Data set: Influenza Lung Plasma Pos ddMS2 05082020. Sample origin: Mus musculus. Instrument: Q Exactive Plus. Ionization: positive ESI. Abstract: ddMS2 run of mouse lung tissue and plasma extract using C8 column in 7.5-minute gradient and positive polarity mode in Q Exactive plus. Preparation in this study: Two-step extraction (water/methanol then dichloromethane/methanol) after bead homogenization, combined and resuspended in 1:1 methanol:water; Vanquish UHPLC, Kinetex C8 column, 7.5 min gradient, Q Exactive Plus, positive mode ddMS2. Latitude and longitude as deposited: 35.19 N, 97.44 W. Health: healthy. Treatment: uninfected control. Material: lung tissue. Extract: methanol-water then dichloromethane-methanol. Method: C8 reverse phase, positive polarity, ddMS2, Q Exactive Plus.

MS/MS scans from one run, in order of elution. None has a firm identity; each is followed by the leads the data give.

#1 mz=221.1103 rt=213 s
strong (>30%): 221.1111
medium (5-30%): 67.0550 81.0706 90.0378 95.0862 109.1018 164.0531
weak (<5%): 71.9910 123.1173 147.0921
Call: Likely Xylazine, Cc1cccc(C)c1NC1=NCCCS1 (C12H16N2S, [M+H]+). Confidence 0.78.
Possible structures for C12H16N2S [M+H]+ (probability): Xylazine, Cc1cccc(C)c1NC1=NCCCS1 0.78 | not listed 0.22
Assigned peaks: 67.0550 C5H7+ | 71.9910 C2H2NS+ | 81.0706 C6H9+ | 90.0378 C3H8NS+ | 95.0862 C7H11+ | 109.1018 C8H13+ | 123.1173 C9H15+ (loss of C3H2N2S) | 147.0921 C9H11N2+ (loss of C3H6S) | 164.0531 C9H10NS+ (loss of C3H7N) | 221.1111 precursor

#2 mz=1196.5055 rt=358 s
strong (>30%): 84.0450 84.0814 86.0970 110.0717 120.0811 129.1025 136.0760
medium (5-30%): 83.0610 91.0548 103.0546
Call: Low-mass fragments fit 120.0811 C8H10N+, 110.0717 C5H8N3+, 103.0546 C8H7+, 91.0548 C7H7+, 86.0970 C5H12N+, 84.0814 C5H10N+, 84.0450 C4H6NO+, 83.0610 C4H7N2+. Possible markers: 120.0811 (phenylalanine immonium), 110.0717 (histidine immonium), 91.0548 (benzyl or tropylium). Formula: undetermined. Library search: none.

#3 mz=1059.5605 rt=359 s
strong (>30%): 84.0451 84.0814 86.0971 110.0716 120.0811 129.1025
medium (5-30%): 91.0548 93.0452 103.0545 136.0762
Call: Low-mass fragments fit 136.0762 C8H10NO+, 120.0811 C8H10N+, 110.0716 C5H8N3+, 103.0545 C8H7+, 93.0452 C5H5N2+, 91.0548 C7H7+, 86.0971 C5H12N+, 84.0814 C5H10N+, 84.0451 C4H6NO+. Possible markers: 120.0811 (phenylalanine immonium), 110.0716 (histidine immonium), 86.0971 (leucine or isoleucine immonium). Formula: undetermined. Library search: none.

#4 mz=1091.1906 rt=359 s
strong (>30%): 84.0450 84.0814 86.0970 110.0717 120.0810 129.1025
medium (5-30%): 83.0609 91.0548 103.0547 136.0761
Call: Low-mass fragments fit 120.0810 C8H10N+, 110.0717 C5H8N3+, 103.0547 C8H7+, 91.0548 C7H7+, 86.0970 C5H12N+, 84.0814 C5H10N+, 84.0450 C4H6NO+, 83.0609 C4H7N2+. Possible markers: 120.0810 (phenylalanine immonium), 110.0717 (histidine immonium), 86.0970 (leucine or isoleucine immonium). Formula: undetermined. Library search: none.

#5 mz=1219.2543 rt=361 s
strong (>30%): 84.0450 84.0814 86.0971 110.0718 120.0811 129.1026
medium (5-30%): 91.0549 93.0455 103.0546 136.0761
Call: Low-mass fragments fit 120.0811 C8H10N+, 110.0718 C5H8N3+, 103.0546 C8H7+, 93.0455 C5H5N2+, 91.0549 C7H7+, 86.0971 C5H12N+, 84.0814 C5H10N+, 84.0450 C4H6NO+. Possible markers: 120.0811 (phenylalanine immonium), 110.0718 (histidine immonium), 91.0549 (benzyl or tropylium). Formula: undetermined. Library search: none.
